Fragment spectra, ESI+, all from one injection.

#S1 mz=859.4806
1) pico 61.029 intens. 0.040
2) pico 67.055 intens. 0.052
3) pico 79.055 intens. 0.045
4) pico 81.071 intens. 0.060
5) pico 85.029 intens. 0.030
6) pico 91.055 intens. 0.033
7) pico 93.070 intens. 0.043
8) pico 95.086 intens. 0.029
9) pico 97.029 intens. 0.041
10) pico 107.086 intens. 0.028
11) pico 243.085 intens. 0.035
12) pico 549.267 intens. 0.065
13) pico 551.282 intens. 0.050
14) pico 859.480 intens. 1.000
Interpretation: Tentative composition C45H72NaO14+. Collision energy 27.5.
Fragment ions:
- m/z 61.029 C2H5O2+
- m/z 67.055 C5H7+
- m/z 79.055 C6H7+
- m/z 81.071 C6H9+
- m/z 85.029 C4H5O2+
- m/z 91.055 C7H7+
- m/z 93.070 C7H9+
- m/z 95.086 C7H11+
- m/z 97.029 C5H5O2+
- m/z 107.086 C8H11+
- m/z 243.085 C9H16NaO6+
- m/z 549.267 C27H42NaO10+
- m/z 859.480 C45H72NaO14+ (precursor)

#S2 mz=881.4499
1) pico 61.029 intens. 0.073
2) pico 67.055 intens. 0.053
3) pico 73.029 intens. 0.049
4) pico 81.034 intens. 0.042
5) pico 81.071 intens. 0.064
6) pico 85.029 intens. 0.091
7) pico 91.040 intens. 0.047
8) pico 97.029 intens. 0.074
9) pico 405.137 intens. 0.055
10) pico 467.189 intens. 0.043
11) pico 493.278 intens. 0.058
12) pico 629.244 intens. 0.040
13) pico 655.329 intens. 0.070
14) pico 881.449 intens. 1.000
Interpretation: Tentative composition C43H70NaO17+. Collision energy 27.5.
Fragment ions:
- m/z 61.029 C2H5O2+
- m/z 67.055 C5H7+
- m/z 73.029 C3H5O2+
- m/z 81.034 C5H5O+
- m/z 81.071 C6H9+
- m/z 85.029 C4H5O2+
- m/z 91.040 C3H7O3+
- m/z 97.029 C5H5O2+
- m/z 405.137 C15H26NaO11+
- m/z 467.189 C21H32NaO10+
- m/z 493.278 C25H42NaO8+
- m/z 881.449 C43H70NaO17+ (precursor)

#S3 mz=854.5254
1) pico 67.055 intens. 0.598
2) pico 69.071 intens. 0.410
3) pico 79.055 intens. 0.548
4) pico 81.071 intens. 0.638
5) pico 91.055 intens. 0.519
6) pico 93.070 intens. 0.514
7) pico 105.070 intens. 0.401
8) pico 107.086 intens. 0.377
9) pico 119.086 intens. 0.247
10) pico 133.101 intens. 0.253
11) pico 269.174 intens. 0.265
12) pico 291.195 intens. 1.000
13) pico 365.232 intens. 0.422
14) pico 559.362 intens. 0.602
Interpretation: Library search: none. No formula scored well. Small ions: 133.101 C10H13+, 119.086 C9H11+, 107.086 C8H11+, 105.070 C8H9+, 93.070 C7H9+, 91.055 C7H7+, 81.071 C6H9+, 79.055 C6H7+. Collision energy 27.5.

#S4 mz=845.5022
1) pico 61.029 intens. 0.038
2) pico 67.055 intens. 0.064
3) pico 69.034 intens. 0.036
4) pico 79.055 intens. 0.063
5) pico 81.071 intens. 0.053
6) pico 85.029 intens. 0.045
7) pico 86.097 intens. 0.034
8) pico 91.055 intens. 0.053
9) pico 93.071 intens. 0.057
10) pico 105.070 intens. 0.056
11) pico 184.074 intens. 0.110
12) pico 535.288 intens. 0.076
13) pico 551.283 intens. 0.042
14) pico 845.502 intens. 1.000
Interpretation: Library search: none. No formula scored well. Small ions: 105.070 C8H9+, 93.071 C7H9+, 91.055 C7H7+, 85.029 C4H5O2+, 81.071 C6H9+, 79.055 C6H7+. Collision energy 27.5.

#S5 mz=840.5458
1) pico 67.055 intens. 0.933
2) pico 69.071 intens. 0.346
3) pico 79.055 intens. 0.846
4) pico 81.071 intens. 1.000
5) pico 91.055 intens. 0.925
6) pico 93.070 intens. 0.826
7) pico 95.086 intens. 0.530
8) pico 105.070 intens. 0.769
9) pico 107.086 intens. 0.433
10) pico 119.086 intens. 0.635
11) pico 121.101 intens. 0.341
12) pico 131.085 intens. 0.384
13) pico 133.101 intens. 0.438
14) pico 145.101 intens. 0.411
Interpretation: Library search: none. No formula scored well. Small ions: 145.101 C11H13+, 133.101 C10H13+, 131.085 C10H11+, 121.101 C9H13+, 119.086 C9H11+, 107.086 C8H11+, 105.070 C8H9+, 95.086 C7H11+, 93.070 C7H9+, 91.055 C7H7+, 81.071 C6H9+, 79.055 C6H7+. Collision energy 27.5.

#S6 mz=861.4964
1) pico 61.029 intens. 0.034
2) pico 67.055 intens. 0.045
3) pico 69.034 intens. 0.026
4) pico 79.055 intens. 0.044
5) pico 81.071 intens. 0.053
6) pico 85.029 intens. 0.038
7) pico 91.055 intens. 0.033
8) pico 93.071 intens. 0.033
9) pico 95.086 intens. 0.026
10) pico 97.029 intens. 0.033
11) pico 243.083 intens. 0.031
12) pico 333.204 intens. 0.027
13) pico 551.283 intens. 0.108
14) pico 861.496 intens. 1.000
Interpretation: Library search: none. No formula scored well. Small ions: 97.029 C5H5O2+, 95.086 C7H11+, 93.071 C7H9+, 91.055 C7H7+, 85.029 C4H5O2+, 81.071 C6H9+, 79.055 C6H7+. Collision energy 27.5.

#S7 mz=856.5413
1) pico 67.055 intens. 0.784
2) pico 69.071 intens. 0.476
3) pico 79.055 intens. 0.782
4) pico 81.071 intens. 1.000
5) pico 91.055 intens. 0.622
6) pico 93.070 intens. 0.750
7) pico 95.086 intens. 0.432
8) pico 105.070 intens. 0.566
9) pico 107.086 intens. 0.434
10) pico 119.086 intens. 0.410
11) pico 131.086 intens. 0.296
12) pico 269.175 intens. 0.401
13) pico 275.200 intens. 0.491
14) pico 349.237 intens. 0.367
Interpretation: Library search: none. No formula scored well. Small ions: 131.086 C10H11+, 119.086 C9H11+, 107.086 C8H11+, 105.070 C8H9+, 95.086 C7H11+, 93.070 C7H9+, 91.055 C7H7+, 81.071 C6H9+, 79.055 C6H7+. Collision energy 27.5.

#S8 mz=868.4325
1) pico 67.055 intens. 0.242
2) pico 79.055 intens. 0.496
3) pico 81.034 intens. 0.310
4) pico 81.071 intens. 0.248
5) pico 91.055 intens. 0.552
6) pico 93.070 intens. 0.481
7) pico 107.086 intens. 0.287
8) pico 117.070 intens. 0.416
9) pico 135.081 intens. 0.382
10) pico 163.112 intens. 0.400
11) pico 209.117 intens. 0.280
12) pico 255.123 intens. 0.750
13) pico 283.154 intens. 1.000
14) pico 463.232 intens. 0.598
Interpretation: Ion C43H66NO17+, likely [M+NH4]+ of C43H62O17; structure open. Collision energy 27.5.
Fragment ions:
- m/z 67.055 C5H7+
- m/z 79.055 C6H7+
- m/z 81.034 C5H5O+
- m/z 81.071 C6H9+
- m/z 91.055 C7H7+
- m/z 93.070 C7H9+
- m/z 107.086 C8H11+
- m/z 117.070 C9H9+
- m/z 135.081 C9H11O+
- m/z 163.112 C11H15O+
- m/z 209.117 C12H17O3+
- m/z 255.123 C13H19O5+
- m/z 283.154 C15H23O5+
- m/z 463.232 C25H35O8+

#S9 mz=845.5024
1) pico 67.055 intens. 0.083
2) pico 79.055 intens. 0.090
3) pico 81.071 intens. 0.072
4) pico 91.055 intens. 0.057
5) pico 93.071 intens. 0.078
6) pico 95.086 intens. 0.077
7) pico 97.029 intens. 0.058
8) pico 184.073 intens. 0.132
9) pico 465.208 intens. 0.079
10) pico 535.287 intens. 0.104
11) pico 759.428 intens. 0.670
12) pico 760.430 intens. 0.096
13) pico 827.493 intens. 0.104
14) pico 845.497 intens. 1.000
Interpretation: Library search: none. No formula scored well. Neutral losses: H2O to 827.493. Small ions: 97.029 C5H5O2+, 95.086 C7H11+, 93.071 C7H9+, 91.055 C7H7+, 81.071 C6H9+, 79.055 C6H7+. Collision energy 27.5.

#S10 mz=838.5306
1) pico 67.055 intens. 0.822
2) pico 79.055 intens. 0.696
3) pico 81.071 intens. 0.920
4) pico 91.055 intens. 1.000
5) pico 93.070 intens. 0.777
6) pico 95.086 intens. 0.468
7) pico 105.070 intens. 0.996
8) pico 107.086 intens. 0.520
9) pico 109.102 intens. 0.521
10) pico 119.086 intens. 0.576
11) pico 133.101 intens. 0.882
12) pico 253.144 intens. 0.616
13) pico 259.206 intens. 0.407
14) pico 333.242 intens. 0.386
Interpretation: Tentative composition C45H76NO13+. Collision energy 27.5.
Fragment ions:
- m/z 67.055 C5H7+
- m/z 79.055 C6H7+
- m/z 81.071 C6H9+
- m/z 91.055 C7H7+
- m/z 93.070 C7H9+
- m/z 95.086 C7H11+
- m/z 105.070 C8H9+
- m/z 107.086 C8H11+
- m/z 109.102 C8H13+
- m/z 119.086 C9H11+
- m/z 133.101 C10H13+
- m/z 253.144 C14H21O4+
- m/z 259.206 C18H27O+
- m/z 333.242 C21H33O3+

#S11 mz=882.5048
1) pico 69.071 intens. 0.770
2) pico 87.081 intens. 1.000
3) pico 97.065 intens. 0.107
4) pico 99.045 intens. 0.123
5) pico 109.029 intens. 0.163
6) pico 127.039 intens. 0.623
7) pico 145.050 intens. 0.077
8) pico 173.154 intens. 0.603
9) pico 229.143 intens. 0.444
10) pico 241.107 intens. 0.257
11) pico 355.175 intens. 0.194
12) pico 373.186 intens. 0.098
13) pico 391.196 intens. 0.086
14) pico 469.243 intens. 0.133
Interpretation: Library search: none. No formula scored well. Small ions: 173.154 C10H21O2+, 127.039 C6H7O3+, 109.029 C6H5O2+, 99.045 C5H7O2+, 97.065 C6H9O+, 87.081 C5H11O+. Collision energy 27.5.

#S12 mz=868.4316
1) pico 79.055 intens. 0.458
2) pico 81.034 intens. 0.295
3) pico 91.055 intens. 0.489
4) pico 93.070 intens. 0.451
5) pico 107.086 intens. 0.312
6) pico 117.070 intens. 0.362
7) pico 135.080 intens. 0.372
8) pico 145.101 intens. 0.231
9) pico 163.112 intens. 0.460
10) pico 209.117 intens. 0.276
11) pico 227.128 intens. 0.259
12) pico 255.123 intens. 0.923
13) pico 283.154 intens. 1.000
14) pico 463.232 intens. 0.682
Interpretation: Ion C43H66NO17+, likely [M+NH4]+ of C43H62O17; structure open. Collision energy 27.5.
Fragment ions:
- m/z 79.055 C6H7+
- m/z 81.034 C5H5O+
- m/z 91.055 C7H7+
- m/z 93.070 C7H9+
- m/z 107.086 C8H11+
- m/z 117.070 C9H9+
- m/z 135.080 C9H11O+
- m/z 145.101 C11H13+
- m/z 163.112 C11H15O+
- m/z 209.117 C12H17O3+
- m/z 227.128 C12H19O4+
- m/z 255.123 C13H19O5+
- m/z 283.154 C15H23O5+
- m/z 463.232 C25H35O8+

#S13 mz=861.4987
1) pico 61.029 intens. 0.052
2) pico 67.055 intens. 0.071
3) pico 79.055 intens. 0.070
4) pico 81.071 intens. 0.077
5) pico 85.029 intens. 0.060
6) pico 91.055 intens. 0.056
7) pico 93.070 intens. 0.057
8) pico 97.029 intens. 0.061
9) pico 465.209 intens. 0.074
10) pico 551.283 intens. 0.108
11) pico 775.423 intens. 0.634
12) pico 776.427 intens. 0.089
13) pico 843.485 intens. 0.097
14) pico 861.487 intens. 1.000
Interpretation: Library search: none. No formula scored well. Small ions: 97.029 C5H5O2+, 93.070 C7H9+, 91.055 C7H7+, 85.029 C4H5O2+, 81.071 C6H9+, 79.055 C6H7+. Collision energy 27.5.

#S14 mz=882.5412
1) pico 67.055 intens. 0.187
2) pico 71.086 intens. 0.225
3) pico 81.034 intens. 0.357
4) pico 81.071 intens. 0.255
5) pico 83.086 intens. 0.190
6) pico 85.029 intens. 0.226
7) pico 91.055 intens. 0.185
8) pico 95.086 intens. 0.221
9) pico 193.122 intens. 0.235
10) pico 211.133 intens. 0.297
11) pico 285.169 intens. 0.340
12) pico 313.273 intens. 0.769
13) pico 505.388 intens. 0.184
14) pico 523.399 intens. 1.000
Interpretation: Ion C43H80NO17+, likely [M+NH4]+ of C43H76O17; structure open. Collision energy 27.5.
Fragment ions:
- m/z 67.055 C5H7+
- m/z 71.086 C5H11+
- m/z 81.034 C5H5O+
- m/z 81.071 C6H9+
- m/z 83.086 C6H11+
- m/z 85.029 C4H5O2+
- m/z 91.055 C7H7+
- m/z 95.086 C7H11+
- m/z 193.122 C12H17O2+
- m/z 211.133 C12H19O3+
- m/z 285.169 C15H25O5+
- m/z 505.388 C31H53O5+
- m/z 523.399 C31H55O6+

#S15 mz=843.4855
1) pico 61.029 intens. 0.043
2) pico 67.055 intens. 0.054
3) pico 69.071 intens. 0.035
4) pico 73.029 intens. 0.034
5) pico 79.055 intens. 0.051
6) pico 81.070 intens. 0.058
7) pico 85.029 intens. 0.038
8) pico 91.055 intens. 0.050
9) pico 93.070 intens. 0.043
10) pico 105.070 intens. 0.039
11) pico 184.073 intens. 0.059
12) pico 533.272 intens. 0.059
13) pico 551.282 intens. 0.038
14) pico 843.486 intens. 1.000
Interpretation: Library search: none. No formula scored well. Small ions: 105.070 C8H9+, 93.070 C7H9+, 91.055 C7H7+, 85.029 C4H5O2+, 81.070 C6H9+, 79.055 C6H7+, 73.029 C3H5O2+. Collision energy 27.5.

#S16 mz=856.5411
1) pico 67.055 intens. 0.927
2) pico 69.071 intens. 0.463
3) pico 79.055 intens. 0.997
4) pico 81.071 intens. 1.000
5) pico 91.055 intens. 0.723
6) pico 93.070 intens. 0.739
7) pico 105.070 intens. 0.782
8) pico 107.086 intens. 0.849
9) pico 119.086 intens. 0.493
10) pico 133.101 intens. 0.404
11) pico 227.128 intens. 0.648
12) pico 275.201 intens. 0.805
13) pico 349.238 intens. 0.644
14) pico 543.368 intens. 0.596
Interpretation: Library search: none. No formula scored well. Small ions: 133.101 C10H13+, 119.086 C9H11+, 107.086 C8H11+, 105.070 C8H9+, 93.070 C7H9+, 91.055 C7H7+, 81.071 C6H9+, 79.055 C6H7+. Collision energy 27.5.

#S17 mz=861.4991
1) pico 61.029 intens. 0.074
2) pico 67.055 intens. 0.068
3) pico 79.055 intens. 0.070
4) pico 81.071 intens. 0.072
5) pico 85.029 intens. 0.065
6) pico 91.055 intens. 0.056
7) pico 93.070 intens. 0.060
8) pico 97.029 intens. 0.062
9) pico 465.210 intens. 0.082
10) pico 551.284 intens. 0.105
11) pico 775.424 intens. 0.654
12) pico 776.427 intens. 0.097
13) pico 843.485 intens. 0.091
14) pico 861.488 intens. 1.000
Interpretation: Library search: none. No formula scored well. Small ions: 97.029 C5H5O2+, 93.070 C7H9+, 91.055 C7H7+, 85.029 C4H5O2+, 81.071 C6H9+, 79.055 C6H7+. Collision energy 27.5.

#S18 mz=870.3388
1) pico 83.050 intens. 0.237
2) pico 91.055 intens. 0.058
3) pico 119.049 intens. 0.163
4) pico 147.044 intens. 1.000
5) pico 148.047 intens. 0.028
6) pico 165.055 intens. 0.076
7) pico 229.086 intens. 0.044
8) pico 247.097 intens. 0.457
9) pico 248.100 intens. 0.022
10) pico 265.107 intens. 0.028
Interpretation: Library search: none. No formula scored well. Small ions: 91.055 C7H7+, 83.050 C5H7O+. Collision energy 27.5.

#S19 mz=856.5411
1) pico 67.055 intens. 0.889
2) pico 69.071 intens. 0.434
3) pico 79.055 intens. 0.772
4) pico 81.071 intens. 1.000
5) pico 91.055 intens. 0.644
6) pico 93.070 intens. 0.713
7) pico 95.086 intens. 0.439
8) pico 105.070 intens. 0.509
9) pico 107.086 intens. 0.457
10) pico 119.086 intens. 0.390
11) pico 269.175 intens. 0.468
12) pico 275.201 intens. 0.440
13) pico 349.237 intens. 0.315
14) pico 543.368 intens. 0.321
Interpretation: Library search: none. No formula scored well. Small ions: 119.086 C9H11+, 107.086 C8H11+, 105.070 C8H9+, 95.086 C7H11+, 93.070 C7H9+, 91.055 C7H7+, 81.071 C6H9+, 79.055 C6H7+. Collision energy 27.5.

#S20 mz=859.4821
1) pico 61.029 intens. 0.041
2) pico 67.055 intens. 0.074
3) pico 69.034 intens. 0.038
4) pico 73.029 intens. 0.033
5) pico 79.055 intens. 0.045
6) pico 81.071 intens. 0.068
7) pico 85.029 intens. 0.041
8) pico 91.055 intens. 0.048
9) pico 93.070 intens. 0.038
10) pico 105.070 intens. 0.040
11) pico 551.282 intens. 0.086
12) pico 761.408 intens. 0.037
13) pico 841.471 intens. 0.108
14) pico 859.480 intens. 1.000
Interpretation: Tentative composition C45H72NaO14+. Collision energy 27.5.
Fragment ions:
- m/z 61.029 C2H5O2+
- m/z 67.055 C5H7+
- m/z 69.034 C4H5O+
- m/z 73.029 C3H5O2+
- m/z 79.055 C6H7+
- m/z 81.071 C6H9+
- m/z 85.029 C4H5O2+
- m/z 91.055 C7H7+
- m/z 93.070 C7H9+
- m/z 105.070 C8H9+
- m/z 551.282 C27H44NaO10+
- m/z 761.408 C39H62NaO13+ (C6H10O lost)
- m/z 841.471 C45H70NaO13+ (H2O lost)
- m/z 859.480 C45H72NaO14+ (precursor)

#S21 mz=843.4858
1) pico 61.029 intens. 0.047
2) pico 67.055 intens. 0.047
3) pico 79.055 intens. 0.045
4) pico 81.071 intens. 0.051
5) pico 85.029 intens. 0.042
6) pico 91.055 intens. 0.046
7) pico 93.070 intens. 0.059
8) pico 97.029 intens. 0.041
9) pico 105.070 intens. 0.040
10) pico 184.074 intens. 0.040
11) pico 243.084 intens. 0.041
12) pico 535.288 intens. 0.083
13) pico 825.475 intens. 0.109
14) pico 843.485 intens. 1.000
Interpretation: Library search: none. No formula scored well. Small ions: 105.070 C8H9+, 97.029 C5H5O2+, 93.070 C7H9+, 91.055 C7H7+, 85.029 C4H5O2+, 81.071 C6H9+, 79.055 C6H7+. Collision energy 27.5.

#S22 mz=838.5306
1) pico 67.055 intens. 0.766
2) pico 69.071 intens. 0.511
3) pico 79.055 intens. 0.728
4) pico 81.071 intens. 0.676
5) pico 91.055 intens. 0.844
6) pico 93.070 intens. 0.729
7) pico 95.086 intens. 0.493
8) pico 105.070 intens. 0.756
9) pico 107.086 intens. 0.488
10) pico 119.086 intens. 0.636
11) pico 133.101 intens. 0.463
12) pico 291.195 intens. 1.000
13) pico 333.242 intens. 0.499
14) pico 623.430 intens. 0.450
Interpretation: Tentative composition C45H76NO13+. Collision energy 27.5.
Fragment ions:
- m/z 67.055 C5H7+
- m/z 69.071 C5H9+
- m/z 79.055 C6H7+
- m/z 81.071 C6H9+
- m/z 91.055 C7H7+
- m/z 93.070 C7H9+
- m/z 95.086 C7H11+
- m/z 105.070 C8H9+
- m/z 107.086 C8H11+
- m/z 119.086 C9H11+
- m/z 133.101 C10H13+
- m/z 291.195 C18H27O3+

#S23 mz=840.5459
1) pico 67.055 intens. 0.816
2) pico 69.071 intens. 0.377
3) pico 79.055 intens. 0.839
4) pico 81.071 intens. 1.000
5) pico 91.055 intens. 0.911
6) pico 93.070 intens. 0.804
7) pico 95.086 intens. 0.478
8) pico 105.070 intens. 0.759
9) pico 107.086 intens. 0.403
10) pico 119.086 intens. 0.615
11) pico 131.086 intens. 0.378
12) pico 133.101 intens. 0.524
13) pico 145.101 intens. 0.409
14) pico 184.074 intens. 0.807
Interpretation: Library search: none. No formula scored well. Small ions: 145.101 C11H13+, 133.101 C10H13+, 131.086 C10H11+, 119.086 C9H11+, 107.086 C8H11+, 105.070 C8H9+, 95.086 C7H11+, 93.070 C7H9+, 91.055 C7H7+, 81.071 C6H9+, 79.055 C6H7+. Collision energy 27.5.

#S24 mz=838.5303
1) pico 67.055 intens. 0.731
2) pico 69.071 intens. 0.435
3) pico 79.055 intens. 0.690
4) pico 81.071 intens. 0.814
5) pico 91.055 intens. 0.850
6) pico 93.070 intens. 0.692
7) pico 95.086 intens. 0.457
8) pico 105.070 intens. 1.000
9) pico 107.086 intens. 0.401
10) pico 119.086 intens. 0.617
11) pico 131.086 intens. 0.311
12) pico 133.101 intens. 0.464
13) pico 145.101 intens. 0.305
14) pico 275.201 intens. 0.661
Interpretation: Tentative composition C45H76NO13+. Collision energy 27.5.
Fragment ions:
- m/z 67.055 C5H7+
- m/z 69.071 C5H9+
- m/z 79.055 C6H7+
- m/z 81.071 C6H9+
- m/z 91.055 C7H7+
- m/z 93.070 C7H9+
- m/z 95.086 C7H11+
- m/z 105.070 C8H9+
- m/z 107.086 C8H11+
- m/z 119.086 C9H11+
- m/z 131.086 C10H11+
- m/z 133.101 C10H13+
- m/z 145.101 C11H13+
- m/z 275.201 C18H27O2+

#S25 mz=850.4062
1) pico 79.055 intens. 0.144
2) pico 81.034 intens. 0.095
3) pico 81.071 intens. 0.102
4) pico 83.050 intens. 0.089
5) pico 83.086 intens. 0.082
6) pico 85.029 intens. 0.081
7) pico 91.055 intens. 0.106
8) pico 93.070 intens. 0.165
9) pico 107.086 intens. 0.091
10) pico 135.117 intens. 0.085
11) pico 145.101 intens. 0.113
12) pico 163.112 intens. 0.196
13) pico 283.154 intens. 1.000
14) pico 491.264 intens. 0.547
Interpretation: Ion C39H64NO19+, likely [M+NH4]+ of C39H60O19; structure open. Collision energy 27.5.
Fragment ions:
- m/z 79.055 C6H7+
- m/z 81.034 C5H5O+
- m/z 81.071 C6H9+
- m/z 83.050 C5H7O+
- m/z 83.086 C6H11+
- m/z 85.029 C4H5O2+
- m/z 91.055 C7H7+
- m/z 93.070 C7H9+
- m/z 107.086 C8H11+
- m/z 135.117 C10H15+
- m/z 145.101 C11H13+
- m/z 163.112 C11H15O+
- m/z 283.154 C15H23O5+
- m/z 491.264 C27H39O8+

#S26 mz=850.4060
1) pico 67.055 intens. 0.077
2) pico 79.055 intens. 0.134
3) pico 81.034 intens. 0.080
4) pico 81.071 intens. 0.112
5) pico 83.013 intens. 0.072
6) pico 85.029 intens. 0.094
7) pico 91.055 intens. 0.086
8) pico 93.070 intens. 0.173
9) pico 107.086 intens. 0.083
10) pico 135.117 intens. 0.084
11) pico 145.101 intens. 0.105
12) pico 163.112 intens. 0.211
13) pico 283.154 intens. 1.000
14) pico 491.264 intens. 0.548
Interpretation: Ion C39H64NO19+, likely [M+NH4]+ of C39H60O19; structure open. Collision energy 27.5.
Fragment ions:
- m/z 67.055 C5H7+
- m/z 79.055 C6H7+
- m/z 81.034 C5H5O+
- m/z 81.071 C6H9+
- m/z 83.013 C4H3O2+
- m/z 85.029 C4H5O2+
- m/z 91.055 C7H7+
- m/z 93.070 C7H9+
- m/z 107.086 C8H11+
- m/z 135.117 C10H15+
- m/z 145.101 C11H13+
- m/z 163.112 C11H15O+
- m/z 283.154 C15H23O5+
- m/z 491.264 C27H39O8+

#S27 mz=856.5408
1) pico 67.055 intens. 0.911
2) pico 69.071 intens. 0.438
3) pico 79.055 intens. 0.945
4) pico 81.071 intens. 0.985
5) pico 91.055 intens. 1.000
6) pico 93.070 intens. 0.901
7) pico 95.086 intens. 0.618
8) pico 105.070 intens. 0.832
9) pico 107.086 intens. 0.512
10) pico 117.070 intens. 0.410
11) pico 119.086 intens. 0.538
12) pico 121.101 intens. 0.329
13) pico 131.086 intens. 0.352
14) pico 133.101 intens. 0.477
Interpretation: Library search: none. No formula scored well. Small ions: 133.101 C10H13+, 131.086 C10H11+, 121.101 C9H13+, 119.086 C9H11+, 117.070 C9H9+, 107.086 C8H11+, 105.070 C8H9+, 95.086 C7H11+, 93.070 C7H9+, 91.055 C7H7+, 81.071 C6H9+, 79.055 C6H7+. Collision energy 27.5.

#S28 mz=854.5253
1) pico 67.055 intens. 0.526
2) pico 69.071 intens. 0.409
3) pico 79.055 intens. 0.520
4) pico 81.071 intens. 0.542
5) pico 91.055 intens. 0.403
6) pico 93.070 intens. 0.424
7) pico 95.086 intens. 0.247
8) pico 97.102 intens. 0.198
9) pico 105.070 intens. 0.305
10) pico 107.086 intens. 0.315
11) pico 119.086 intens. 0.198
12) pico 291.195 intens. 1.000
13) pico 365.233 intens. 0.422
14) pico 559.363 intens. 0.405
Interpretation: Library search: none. No formula scored well. Small ions: 119.086 C9H11+, 107.086 C8H11+, 105.070 C8H9+, 97.102 C7H13+, 95.086 C7H11+, 93.070 C7H9+, 91.055 C7H7+, 81.071 C6H9+, 79.055 C6H7+. Collision energy 27.5.

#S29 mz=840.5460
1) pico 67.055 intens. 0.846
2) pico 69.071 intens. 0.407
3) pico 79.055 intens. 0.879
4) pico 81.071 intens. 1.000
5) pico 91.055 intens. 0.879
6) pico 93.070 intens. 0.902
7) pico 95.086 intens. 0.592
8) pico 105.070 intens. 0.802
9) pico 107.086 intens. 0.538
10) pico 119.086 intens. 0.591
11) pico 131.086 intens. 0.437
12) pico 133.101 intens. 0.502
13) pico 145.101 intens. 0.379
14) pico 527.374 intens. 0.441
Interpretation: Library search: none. No formula scored well. Small ions: 145.101 C11H13+, 133.101 C10H13+, 131.086 C10H11+, 119.086 C9H11+, 107.086 C8H11+, 105.070 C8H9+, 95.086 C7H11+, 93.070 C7H9+, 91.055 C7H7+, 81.071 C6H9+, 79.055 C6H7+. Collision energy 27.5.

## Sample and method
Species named by the depositors: Lygodium japonicum
Mass spectrometer: Q Exactive
Dataset: Reference metabolome of Lygodium japonicum, several tissues, redundant spectra removed
